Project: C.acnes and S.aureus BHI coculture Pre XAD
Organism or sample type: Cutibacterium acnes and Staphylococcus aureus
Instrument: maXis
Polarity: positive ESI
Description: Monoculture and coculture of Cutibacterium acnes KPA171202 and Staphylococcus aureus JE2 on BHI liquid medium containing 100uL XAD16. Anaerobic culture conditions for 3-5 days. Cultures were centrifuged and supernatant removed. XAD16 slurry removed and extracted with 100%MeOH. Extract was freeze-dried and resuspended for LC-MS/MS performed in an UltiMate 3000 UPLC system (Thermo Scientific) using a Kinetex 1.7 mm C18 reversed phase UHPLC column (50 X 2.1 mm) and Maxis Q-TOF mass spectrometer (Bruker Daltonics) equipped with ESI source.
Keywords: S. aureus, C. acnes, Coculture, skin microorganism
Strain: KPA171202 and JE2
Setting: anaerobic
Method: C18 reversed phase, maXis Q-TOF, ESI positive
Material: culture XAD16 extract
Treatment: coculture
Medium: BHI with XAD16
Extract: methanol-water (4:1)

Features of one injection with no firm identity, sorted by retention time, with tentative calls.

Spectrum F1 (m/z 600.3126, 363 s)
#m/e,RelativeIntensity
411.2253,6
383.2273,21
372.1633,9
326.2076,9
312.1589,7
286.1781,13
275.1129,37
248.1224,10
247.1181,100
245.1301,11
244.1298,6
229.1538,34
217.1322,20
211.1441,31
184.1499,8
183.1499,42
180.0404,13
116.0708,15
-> Low-mass fragments fit 116.0708 C5H10NO2+.

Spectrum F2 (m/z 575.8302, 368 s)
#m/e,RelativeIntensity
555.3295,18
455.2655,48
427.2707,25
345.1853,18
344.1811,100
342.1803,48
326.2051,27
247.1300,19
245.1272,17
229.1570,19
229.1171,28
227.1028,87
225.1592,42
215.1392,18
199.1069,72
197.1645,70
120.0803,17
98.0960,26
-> Low-mass fragments fit 120.0803 C8H10N+, 98.0960 C6H12N+.

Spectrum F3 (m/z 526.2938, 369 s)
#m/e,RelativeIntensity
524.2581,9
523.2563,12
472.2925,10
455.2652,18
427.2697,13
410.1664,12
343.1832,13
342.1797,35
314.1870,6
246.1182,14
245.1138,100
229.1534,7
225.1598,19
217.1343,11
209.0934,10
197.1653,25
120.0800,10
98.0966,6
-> Low-mass fragments fit 120.0800 C8H10N+, 98.0966 C6H12N+.

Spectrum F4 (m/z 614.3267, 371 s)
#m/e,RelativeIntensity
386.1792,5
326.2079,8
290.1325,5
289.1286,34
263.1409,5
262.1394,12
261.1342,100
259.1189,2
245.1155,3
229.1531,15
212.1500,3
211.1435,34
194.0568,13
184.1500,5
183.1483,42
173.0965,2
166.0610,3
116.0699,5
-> Ion formula probably C30H44N7O7+. Estimated probability 0.57.
Assigned peaks: 386.1792: C14H24N7O6+ | 211.1435: C11H19N2O2+ | 194.0568: C8H8N3O3+ | 183.1483: C10H19N2O+ | 116.0699: C5H10NO2+

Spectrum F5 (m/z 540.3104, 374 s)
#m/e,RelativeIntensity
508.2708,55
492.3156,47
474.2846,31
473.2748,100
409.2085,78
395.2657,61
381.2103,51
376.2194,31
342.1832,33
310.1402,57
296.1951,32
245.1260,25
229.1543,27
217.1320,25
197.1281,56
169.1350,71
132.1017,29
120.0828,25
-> Low-mass fragments fit 132.1017 C6H14NO2+.

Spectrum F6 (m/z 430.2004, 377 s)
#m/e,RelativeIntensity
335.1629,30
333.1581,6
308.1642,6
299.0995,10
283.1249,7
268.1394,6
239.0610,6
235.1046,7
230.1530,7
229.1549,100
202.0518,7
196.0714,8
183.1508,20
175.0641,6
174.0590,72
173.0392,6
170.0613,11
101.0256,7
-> Ion formula probably C19H32N3O6S+. Estimated probability 0.74.
Assigned peaks: 335.1629: C14H27N2O5S+ loss of C5H5NO | 308.1642: C12H26N3O4S+ loss of C7H6O2 | 230.1530: C15H20NO+ | 229.1549: C11H21N2O3+ | 196.0714: C8H10N3O3+ | 174.0590: C7H12NO2S+

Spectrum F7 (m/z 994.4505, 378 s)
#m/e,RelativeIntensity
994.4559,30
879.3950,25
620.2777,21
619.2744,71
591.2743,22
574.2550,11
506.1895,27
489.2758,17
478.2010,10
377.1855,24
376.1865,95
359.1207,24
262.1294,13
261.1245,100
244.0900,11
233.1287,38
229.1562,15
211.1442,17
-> Ion formula probably C47H64N9O15+. Estimated probability 0.61.
Assigned peaks: 994.4559: C47H64N9O15+ (precursor) | 377.1855: C23H25N2O3+ | 261.1245: C14H17N2O3+ | 233.1287: C13H17N2O2+ | 211.1442: C11H19N2O2+

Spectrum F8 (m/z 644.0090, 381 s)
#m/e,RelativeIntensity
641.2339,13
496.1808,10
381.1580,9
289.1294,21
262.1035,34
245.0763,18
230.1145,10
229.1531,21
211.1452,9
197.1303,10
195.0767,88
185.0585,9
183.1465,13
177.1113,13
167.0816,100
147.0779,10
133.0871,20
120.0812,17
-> Low-mass fragments fit 167.0816 C8H11N2O2+, 120.0812 C8H10N+.

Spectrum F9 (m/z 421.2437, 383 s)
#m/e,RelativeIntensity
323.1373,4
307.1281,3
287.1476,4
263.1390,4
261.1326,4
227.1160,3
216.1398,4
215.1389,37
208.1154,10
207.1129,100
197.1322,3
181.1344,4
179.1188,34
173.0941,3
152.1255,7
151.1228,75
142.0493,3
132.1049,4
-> Likely formula C21H32N4O5 ([M+H]+, ion C21H33N4O5+). Class: Carboxylic acids and derivatives. Estimated probability 0.80.
Assigned peaks: 215.1389: C10H19N2O3+ | 207.1129: C11H15N2O2+ | 179.1188: C10H15N2O+ | 151.1228: C9H15N2+

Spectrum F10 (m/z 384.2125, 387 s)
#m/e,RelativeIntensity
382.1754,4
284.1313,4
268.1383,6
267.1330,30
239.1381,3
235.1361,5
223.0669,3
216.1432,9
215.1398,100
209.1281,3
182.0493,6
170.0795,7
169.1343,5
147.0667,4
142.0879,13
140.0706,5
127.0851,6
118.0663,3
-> Ion formula probably C18H30N3O6+. This scan alone may not settle the call. Estimated probability 0.81.
Assigned peaks: 267.1330: C13H19N2O4+ loss of C5H11NO2 | 215.1398: C10H19N2O3+ loss of C8H11NO3 | 169.1343: C9H17N2O+ | 140.0706: C7H10NO2+

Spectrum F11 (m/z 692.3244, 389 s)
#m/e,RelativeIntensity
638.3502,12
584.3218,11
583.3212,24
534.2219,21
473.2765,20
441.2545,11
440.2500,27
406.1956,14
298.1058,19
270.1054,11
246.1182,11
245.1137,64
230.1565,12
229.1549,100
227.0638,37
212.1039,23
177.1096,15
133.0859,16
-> Low-mass fragments fit 133.0859 C6H13O3+.

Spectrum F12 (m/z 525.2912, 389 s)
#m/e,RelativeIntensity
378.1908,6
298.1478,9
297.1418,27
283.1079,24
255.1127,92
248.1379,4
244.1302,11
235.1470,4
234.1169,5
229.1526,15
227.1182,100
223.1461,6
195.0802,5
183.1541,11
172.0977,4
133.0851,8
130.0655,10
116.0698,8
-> Ion formula probably C25H41N4O8+. Estimated probability 0.61.
Assigned peaks: 378.1908: C20H28NO6+ loss of C5H13N3O2 | 283.1079: C16H15N2O3+ | 255.1127: C15H15N2O2+ | 227.1182: C14H15N2O+ | 195.0802: C14H11O+ | 172.0977: C8H14NO3+ | 133.0851: C6H13O3+ | 130.0655: C9H8N+ | 116.0698: C5H10NO2+

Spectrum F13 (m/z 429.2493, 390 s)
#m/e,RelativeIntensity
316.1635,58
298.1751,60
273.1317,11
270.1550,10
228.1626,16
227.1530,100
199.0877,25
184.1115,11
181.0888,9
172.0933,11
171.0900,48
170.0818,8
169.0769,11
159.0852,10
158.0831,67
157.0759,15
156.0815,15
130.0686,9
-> Ion formula probably C23H33N4O4+. This scan alone may not settle the call.

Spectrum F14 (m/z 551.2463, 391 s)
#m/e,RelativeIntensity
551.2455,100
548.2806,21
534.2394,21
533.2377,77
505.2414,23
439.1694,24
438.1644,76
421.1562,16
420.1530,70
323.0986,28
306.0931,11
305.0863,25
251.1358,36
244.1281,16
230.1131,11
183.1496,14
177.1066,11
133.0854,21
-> Precursor loses H2O to 533.2377, CH2O2 to 505.2414.

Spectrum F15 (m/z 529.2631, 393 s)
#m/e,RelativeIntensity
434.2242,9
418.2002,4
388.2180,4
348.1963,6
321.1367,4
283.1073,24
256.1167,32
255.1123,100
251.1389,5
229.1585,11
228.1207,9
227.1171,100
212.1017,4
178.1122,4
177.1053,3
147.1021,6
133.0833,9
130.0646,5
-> Low-mass fragments fit 147.1021 C7H15O3+, 130.0646 C9H8N+.

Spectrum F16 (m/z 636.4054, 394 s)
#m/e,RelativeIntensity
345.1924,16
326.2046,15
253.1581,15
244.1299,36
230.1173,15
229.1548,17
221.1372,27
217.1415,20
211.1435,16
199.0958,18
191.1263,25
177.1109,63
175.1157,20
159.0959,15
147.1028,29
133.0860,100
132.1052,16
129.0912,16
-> Low-mass fragments fit 133.0860 C6H13O3+, 129.0912 C7H13O2+.

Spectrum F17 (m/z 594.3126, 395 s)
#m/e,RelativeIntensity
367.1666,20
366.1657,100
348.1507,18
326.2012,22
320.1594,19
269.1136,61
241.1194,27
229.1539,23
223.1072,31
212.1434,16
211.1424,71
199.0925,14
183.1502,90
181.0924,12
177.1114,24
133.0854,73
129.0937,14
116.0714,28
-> Likely formula C28H43N5O9 ([M+H]+, ion C28H44N5O9+). Estimated probability 0.85.
Assigned peaks: 366.1657: C17H24N3O6+ | 348.1507: C12H22N5O7+ | 320.1594: C16H22N3O4+ | 269.1136: C12H17N2O5+ | 229.1539: C11H21N2O3+ | 223.1072: C11H15N2O3+ | 211.1424: C9H17N5O+• | 199.0925: C5H15N2O6+ | 181.0924: C4H13N4O4+ | 177.1114: C8H17O4+ | 133.0854: C6H13O3+ | 116.0714: C5H10NO2+

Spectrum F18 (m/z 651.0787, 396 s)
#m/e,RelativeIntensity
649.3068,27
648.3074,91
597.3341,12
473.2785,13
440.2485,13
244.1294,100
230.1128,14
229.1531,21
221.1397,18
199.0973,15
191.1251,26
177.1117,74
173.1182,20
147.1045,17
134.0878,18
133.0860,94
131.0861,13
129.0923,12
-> Low-mass fragments fit 133.0860 C6H13O3+, 131.0861 C10H11+.

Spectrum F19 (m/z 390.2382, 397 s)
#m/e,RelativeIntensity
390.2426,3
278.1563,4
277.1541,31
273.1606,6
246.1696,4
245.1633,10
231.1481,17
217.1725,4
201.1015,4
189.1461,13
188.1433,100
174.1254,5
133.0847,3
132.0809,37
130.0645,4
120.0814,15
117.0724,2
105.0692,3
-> Ion formula probably C21H32N3O4+. Estimated probability 0.78.
Assigned peaks: 390.2426: C21H32N3O4+ (precursor) | 277.1541: C15H21N2O3+ loss of C6H11NO | 273.1606: C16H21N2O2+ loss of C5H11NO2 | 188.1433: C13H18N+ | 132.0809: C9H10N+ | 130.0645: C9H8N+ | 120.0814: C8H10N+

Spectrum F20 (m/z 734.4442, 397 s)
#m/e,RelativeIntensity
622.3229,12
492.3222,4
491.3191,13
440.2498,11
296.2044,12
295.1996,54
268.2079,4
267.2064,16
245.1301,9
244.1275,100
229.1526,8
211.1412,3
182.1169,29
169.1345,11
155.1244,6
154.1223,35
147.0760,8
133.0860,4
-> Likely formula C36H59N7O9 ([M+H]+, ion C36H60N7O9+). Estimated probability 0.77.
Assigned peaks: 491.3191: C21H43N6O7+ | 440.2498: C20H34N5O6+ | 267.2064: C15H27N2O2+ | 244.1275: C8H16N6O3+• | 182.1169: C10H16NO2+ | 169.1345: C9H17N2O+ | 154.1223: C9H16NO+ | 147.0760: C5H11N2O3+

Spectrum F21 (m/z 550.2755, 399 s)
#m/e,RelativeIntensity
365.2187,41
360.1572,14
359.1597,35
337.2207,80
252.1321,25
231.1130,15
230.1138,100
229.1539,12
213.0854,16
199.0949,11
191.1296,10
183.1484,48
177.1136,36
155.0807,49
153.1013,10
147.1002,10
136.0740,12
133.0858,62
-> Low-mass fragments fit 133.0858 C6H13O3+.

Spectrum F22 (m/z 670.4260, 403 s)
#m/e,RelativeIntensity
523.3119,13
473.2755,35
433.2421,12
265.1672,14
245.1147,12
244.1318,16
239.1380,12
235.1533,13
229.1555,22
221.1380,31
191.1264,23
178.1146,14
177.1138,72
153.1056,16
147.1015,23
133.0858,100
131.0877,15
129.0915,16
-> Low-mass fragments fit 147.1015 C7H15O3+, 133.0858 C6H13O3+, 129.0915 C7H13O2+.

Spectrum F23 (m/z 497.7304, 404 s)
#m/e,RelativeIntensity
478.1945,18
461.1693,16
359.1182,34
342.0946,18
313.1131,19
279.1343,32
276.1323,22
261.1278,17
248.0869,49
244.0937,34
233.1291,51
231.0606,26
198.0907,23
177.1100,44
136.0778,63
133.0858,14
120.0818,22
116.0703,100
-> Low-mass fragments fit 133.0858 C6H13O3+, 116.0703 C5H10NO2+.

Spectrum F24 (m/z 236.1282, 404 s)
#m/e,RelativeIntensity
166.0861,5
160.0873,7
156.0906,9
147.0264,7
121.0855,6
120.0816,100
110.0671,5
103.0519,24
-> Ion formula probably C13H18NO3+. This spectrum alone may not be enough to confirm it. Estimated probability 0.67.
Assigned peaks: 166.0861: C9H12NO2+ loss of C4H6O | 120.0816: C8H10N+ loss of C5H8O3
Chance of each structure for C13H17NO3 [M+H]+: Phe-C4:0, CCCC(=O)NC(Cc1ccccc1)C(=O)O, p=0.36 | 2-(2-methylpropanoylamino)-3-phenylpropanoic acid, CC(C)C(=O)NC(Cc1ccccc1)C(=O)O, p=0.04 | something else, p=0.60

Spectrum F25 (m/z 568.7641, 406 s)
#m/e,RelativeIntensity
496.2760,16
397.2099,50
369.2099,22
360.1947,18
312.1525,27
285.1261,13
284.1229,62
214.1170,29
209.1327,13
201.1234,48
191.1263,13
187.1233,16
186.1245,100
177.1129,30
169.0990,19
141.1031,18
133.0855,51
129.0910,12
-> Low-mass fragments fit 129.0910 C7H13O2+.
